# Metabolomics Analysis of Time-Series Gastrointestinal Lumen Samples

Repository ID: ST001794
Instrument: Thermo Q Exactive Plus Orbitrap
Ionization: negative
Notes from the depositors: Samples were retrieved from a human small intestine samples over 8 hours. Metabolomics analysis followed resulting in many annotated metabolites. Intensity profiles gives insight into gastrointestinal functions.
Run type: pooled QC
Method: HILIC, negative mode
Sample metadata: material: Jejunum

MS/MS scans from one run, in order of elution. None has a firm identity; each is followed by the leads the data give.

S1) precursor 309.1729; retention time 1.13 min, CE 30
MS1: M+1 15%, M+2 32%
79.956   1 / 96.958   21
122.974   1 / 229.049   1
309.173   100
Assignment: Likely C12-ae1s (tentative), CCCCCCCCCCCCOCCOS(=O)(=O)O or a close isomer (C14H30O5S, [M-H]-).
Structure candidates for C14H30O5S [M-H]-, most likely first: C12-ae1s (tentative), CCCCCCCCCCCCOCCOS(=O)(=O)O, p=0.81 | something else, p=0.19

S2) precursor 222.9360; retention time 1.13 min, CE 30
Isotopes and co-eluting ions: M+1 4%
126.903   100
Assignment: Likely inorganic or metal-containing ion.

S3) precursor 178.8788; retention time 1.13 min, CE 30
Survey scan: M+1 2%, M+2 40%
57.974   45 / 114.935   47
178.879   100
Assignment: Likely inorganic or metal-containing ion. A better scan would help confirm this.

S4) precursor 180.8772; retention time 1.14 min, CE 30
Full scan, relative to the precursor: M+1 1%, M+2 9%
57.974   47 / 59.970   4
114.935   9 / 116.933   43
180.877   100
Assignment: Likely inorganic or metal-containing ion.

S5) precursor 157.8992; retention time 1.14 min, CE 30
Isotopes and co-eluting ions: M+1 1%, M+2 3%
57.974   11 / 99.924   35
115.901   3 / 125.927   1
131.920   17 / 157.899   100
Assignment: Likely inorganic or metal-containing ion.

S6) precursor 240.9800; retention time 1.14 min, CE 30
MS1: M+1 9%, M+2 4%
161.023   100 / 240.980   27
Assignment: Precursor loses SO3 to 161.023. Tentatively Umbelliferone sulfate, O=c1ccc2ccc(OS(=O)(=O)O)cc2o1 or a related isomer (C9H6O6S, [M-H]-).
Structure candidates for C9H6O6S [M-H]-, most likely first: Umbelliferone sulfate, O=c1ccc2ccc(OS(=O)(=O)O)cc2o1, p=0.43 | something else, p=0.57

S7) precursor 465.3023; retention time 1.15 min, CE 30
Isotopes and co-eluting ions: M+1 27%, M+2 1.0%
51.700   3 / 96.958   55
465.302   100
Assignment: Likely formula C27H46O4S ([M-H]-, ion C27H45O4S-). A better scan would help confirm this.
Structure candidates for C27H46O4S [M-H]-, most likely first: cholesterol sulfate, CC(C)CCCC(C)C1CCC2C3CC=C4CC(OS(=O)(=O)O)CCC4(C)C3CCC12C, p=0.35 | CC(CCC(C)(C)C)C1CCC2C3CC=C4CC(OS(=O)(=O)O)CCC4(C)C3CCC12C, p=0.10 | CC(C)CCCC(C)C1CC2C3CC=C4CC(OS(=O)(=O)O)CCC4(C)C3CCC2(C)C1, p=0.09 | CC(C)CCCC(C)C1CCC2C3CC=C4CCCC(OS(=O)(=O)O)C4(C)C3CCC12C, p=0.06 | CCCCCCCCC1CCC2C3CC=C4CC(OS(=O)(=O)O)CCC4(C)C3CCC12C, p=0.04 | something else, p=0.36

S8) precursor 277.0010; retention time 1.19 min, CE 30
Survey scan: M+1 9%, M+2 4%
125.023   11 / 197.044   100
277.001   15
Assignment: Precursor loses SO3 to 197.044. Ion formula probably C9H9O8S-.
